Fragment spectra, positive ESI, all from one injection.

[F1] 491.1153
265.097 30
287.060 15 C8H15O11+
293.092 61
299.055 100 C16H11O6+ (C7H12O6 lost)
300.063 15 C16H12O6+•
311.103 40
337.088 18
339.097 38
349.076 7 C13H17O11+ (C10H6O lost)
355.098 8
367.088 18
381.105 17
390.151 7
395.077 34 C21H15O8+ (C2H8O4 lost)
396.087 14 C21H16O8+•
409.098 12
413.088 50 C21H17O9+ (C2H6O3 lost)
414.098 14 C21H18O9+•
Result: Tentative composition C23H23O12+. A better scan would help confirm this. Confidence 0.57. Eluted at 203 s.

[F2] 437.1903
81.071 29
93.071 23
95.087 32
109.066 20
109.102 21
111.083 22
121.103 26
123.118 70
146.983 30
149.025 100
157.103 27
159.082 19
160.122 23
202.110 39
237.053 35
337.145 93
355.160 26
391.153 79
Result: Fragments with one fitting formula: 123.118 C9H15+, 109.102 C8H13+. Eluted at 284 s.

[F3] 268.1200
81.071 17
87.046 60
93.071 10 C7H9+ (C6H9NO5 lost)
95.087 21
97.066 7 C6H9O+ (C7H9NO4 lost)
101.060 67 C5H9O2+ (C8H9NO3 lost)
107.087 10 C8H11+ (C5H7NO5 lost)
109.103 10
118.088 6 C5H12NO2+ (C8H6O3 lost)
121.103 18
123.119 19
133.102 6 C10H13+ (C3H5NO5 lost)
136.054 19
172.097 69 C8H14NO3+ (C5H4O2 lost)
186.113 100 C9H16NO3+ (C4H2O2 lost)
187.119 17
251.167 9
268.120 20 C13H18NO5+ precursor
Result: Tentative composition C13H18NO5+. Confidence 0.65. Eluted at 271 s.

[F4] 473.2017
85.029 21 C4H5O2+
95.086 87 C7H11+
105.019 19 C3H5O4+
113.060 20 C6H9O2+
119.087 19
121.101 16 C9H13+
123.081 44 C8H11O+
125.096 23 C8H13O+
127.039 16 C6H7O3+
135.119 25
149.096 92 C10H13O+
161.132 21 C12H17+
163.112 16 C11H15O+
189.130 33
191.143 31 C13H19O+
207.138 100 C13H19O2+
208.141 17
209.154 77 C13H21O2+
Result: Ion C22H33O11+, likely [M+H]+ of C22H32O11; structure open. Confidence 0.88. Eluted at 140 s.

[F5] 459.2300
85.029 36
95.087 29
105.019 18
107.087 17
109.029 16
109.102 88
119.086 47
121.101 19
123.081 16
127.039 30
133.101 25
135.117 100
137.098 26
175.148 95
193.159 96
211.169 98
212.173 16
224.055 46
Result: Fragments with one fitting formula: 135.117 C10H15+, 133.101 C10H13+, 121.101 C9H13+, 119.086 C9H11+, 109.102 C8H13+, 109.029 C6H5O2+, 105.019 C3H5O4+, 85.029 C4H5O2+. Eluted at 155 s.

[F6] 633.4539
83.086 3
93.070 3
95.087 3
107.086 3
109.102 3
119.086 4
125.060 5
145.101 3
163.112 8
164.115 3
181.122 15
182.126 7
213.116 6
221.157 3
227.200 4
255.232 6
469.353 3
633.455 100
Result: Fragments with one fitting formula: 145.101 C11H13+, 119.086 C9H11+, 109.102 C8H13+, 107.086 C8H11+, 93.070 C7H9+, 83.086 C6H11+. Eluted at 347 s.

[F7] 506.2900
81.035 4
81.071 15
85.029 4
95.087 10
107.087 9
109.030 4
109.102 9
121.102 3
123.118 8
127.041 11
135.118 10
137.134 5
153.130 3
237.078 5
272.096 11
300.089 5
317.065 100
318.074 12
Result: Fragments with one fitting formula: 123.118 C9H15+, 109.102 C8H13+. Eluted at 184 s.

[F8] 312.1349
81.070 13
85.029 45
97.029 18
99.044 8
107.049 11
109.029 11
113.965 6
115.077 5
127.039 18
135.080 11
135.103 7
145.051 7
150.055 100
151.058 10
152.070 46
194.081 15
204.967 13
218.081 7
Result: Fragments with one fitting formula: 109.029 C6H5O2+, 97.029 C5H5O2+, 85.029 C4H5O2+, 81.070 C6H9+. Tentative formulas, best first: C17H18N3O3+ (72% of fragment height); C15H23NO4P+ (75% of fragment height). Eluted at 38 s.

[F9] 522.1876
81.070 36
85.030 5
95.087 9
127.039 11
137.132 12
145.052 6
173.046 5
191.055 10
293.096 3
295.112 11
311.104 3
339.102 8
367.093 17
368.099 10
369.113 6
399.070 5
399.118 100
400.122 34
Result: Fragments with one fitting formula: 137.132 C10H17+, 81.070 C6H9+. Eluted at 210 s.

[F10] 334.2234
81.071 19
83.051 20
93.071 9 C7H9+
95.087 9 C7H11+
101.060 76 C5H9O2+
111.046 100
123.118 19
129.055 92 C6H9O3+
135.117 53 C10H15+ (C6H17NO6 lost)
147.065 79 C6H11O4+ (C10H21NO2 lost)
153.127 68 C10H17O+ (C6H15NO5 lost)
154.133 10
171.138 75 C10H19O2+ (C6H13NO4 lost)
172.143 9
202.110 9
281.179 31
299.191 45
317.201 10
Result: Ion C16H32NO6+, likely [M+NH4]+ of C16H28O6; structure open. Confidence 0.98. Eluted at 257 s.
Possible structures for C16H28O6 [M+NH4]+ (probability): O=C(O)CCCCCCCCCOC(=O)CCCCC(=O)O (in silico), p=17%; something else, p=83%

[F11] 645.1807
161.062 57
193.089 24
299.060 17
335.058 23
345.078 32 C21H13O5+
347.058 19 C11H16NaO11+
347.101 29
363.054 17 C11H16NaO12+
395.083 23
449.083 31
450.095 13 C22H19NaO9+•
467.095 67 C22H20NaO10+ (C7H14O5 lost)
468.106 17 C22H21NaO10+•
483.227 22
507.142 20
613.151 30 C28H30NaO14+ (CH4O lost)
614.172 17
645.179 100 C29H34NaO15+ precursor
Result: Ion C29H34NaO15+, likely [M+Na]+ of C29H34O15; structure open. A better scan would help confirm this. Confidence 0.89. Eluted at 199 s.

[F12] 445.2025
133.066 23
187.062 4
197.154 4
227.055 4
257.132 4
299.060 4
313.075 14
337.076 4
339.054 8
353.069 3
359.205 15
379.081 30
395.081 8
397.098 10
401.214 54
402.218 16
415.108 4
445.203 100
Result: Losses from the precursor: CO2 to 401.214. Eluted at 213 s.

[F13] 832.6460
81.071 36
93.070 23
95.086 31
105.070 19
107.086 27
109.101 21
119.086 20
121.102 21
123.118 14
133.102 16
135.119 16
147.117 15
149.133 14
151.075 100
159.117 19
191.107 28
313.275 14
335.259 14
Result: Fragments with one fitting formula: 159.117 C12H15+, 149.133 C11H17+, 147.117 C11H15+, 133.102 C10H13+, 121.102 C9H13+, 119.086 C9H11+, 109.101 C8H13+, 107.086 C8H11+, 105.070 C8H9+, 95.086 C7H11+, 93.070 C7H9+, 81.071 C6H9+. Eluted at 385 s.

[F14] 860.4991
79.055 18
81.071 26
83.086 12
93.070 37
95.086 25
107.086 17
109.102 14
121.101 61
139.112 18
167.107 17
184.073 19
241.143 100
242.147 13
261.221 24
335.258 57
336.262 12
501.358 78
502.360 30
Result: Fragments with one fitting formula: 121.101 C9H13+, 109.102 C8H13+, 107.086 C8H11+, 95.086 C7H11+, 93.070 C7H9+, 83.086 C6H11+, 81.071 C6H9+, 79.055 C6H7+. Eluted at 319 s.

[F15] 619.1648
111.044 30 C6H7O2+
129.055 66 C6H9O3+
299.055 100 C16H11O6+
313.070 45 C17H13O6+
329.066 66 C17H13O7+
339.092 28 C12H19O11+
351.086 39 C20H15O6+
353.065 44 C19H13O7+
367.081 31 C20H15O7+
369.066 34 C12H17O13+
395.082 63 C14H19O13+
395.120 27 C15H23O12+
397.091 37 C21H17O8+
413.093 78 C14H21O14+
413.136 28
414.090 30
431.105 55 C14H23O15+ (C15H8 lost)
433.112 27 C21H21O10+ (C8H10O5 lost)
Result: Ion C29H31O15+, likely [M+H]+ of C29H30O15; structure open. Likely class: Flavonoids. Confidence 0.82. Eluted at 188 s.

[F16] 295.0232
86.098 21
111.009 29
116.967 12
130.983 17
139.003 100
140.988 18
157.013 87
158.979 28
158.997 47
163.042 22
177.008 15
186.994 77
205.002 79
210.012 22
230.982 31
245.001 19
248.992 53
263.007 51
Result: Not annotated. Eluted at 45 s.

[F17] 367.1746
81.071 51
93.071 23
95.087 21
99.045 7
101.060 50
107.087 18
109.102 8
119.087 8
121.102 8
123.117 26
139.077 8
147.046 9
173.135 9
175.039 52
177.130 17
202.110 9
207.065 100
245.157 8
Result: Fragments with one fitting formula: 139.077 C8H11O2+, 123.117 C9H15+, 121.102 C9H13+, 101.060 C5H9O2+, 99.045 C5H7O2+, 81.071 C6H9+. Eluted at 217 s.

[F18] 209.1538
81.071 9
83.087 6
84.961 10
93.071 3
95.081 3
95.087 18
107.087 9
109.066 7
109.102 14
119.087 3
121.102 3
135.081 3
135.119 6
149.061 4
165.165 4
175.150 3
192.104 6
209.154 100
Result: Composition C13H21O2+; not identified further. Eluted at 270 s.

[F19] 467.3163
81.071 30 C6H9+
85.065 33 C5H9O+
89.060 100
93.070 28 C7H9+
109.065 40 C7H9O+
119.086 41 C9H11+
121.101 25 C9H13+
125.060 37 C7H9O2+
125.096 25 C8H13O+
133.086 67
133.103 27
145.101 28 C11H13+
157.101 33 C12H13+
159.117 41 C12H15+
163.112 63 C11H15O+
181.122 88 C11H17O2+
283.175 48
467.315 69 C30H43O4+ precursor
Result: Tentative composition C30H43O4+. Confidence 0.57. Eluted at 329 s.

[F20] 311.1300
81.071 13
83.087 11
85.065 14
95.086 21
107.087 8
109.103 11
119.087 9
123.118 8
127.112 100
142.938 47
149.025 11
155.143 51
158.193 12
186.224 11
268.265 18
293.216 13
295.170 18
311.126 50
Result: Fragments with one fitting formula: 95.086 C7H11+, 85.065 C5H9O+. Eluted at 301 s.

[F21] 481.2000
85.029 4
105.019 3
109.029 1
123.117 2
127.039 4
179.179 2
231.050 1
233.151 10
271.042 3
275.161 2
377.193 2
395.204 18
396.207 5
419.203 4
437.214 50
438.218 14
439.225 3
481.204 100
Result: Fragments with one fitting formula: 105.019 C3H5O4+, 85.029 C4H5O2+. Tentative formulas, best first: C19H33N2O12+ (82% of fragment height). Eluted at 180 s.

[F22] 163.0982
81.045 48 C4H5N2+ (C4H6N2 lost)
82.053 57
83.062 16
95.062 13
97.078 14
98.073 5 C4H8N3+ (C4H3N lost)
107.062 11
113.965 12
116.071 27
121.065 11
121.078 10
122.072 95 C6H8N3+ (C2H3N lost)
123.080 53 C6H9N3+•
124.089 13
136.087 38 C7H10N3+ (HCN lost)
140.084 15
148.089 11
163.098 100 C8H11N4+ precursor
Result: Composition C8H11N4+; not identified further. A better scan would help confirm this. Confidence 0.98. Eluted at 378 s.

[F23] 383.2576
81.070 63 C6H9+
93.070 59 C7H9+
95.086 74 C7H11+
105.070 52 C8H9+
107.086 56 C8H11+
109.101 85 C8H13+
119.086 58 C9H11+
121.101 55 C9H13+
123.117 33 C9H15+
133.101 50 C10H13+
135.117 67 C10H15+
147.117 100 C11H15+
151.075 39 C9H11O2+
157.101 35 C12H13+
161.132 75 C12H17+
165.091 46 C10H13O2+
175.148 36 C13H19+
221.154 66 C14H21O2+ (C11H14O lost)
Result: Tentative composition C25H35O3+. Confidence 0.81. Eluted at 327 s.

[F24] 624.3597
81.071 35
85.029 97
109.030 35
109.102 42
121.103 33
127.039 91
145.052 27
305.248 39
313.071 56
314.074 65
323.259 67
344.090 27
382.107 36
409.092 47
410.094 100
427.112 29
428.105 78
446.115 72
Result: Tentative composition C29H54NO13+. Eluted at 207 s.

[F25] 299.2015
81.071 6 C6H9+
83.087 6 C6H11+
93.071 5 C7H9+
95.087 12 C7H11+
105.071 7
107.087 5 C8H11+ (C12H16O2 lost)
109.102 12 C8H13+ (C12H14O2 lost)
119.087 15
121.102 4 C9H13+ (C11H14O2 lost)
123.118 6 C9H15+ (C11H12O2 lost)
131.086 6 C10H11+ (C10H16O2 lost)
149.098 6
159.080 100 C11H11O+ (C9H16O lost)
159.119 5
160.085 8
161.098 4
281.192 21 C20H25O+ (H2O lost)
299.200 52 C20H27O2+ precursor
Result: Ion C20H27O2+, likely [M+H]+ of C20H26O2; structure open. Likely class: Prenol lipids. Confidence 0.85. Eluted at 249 s.

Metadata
Sample origin: Zea mays
MS platform: Q-Exactive
Sample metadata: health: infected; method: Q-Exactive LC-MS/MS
Data set: 3D-Maize I
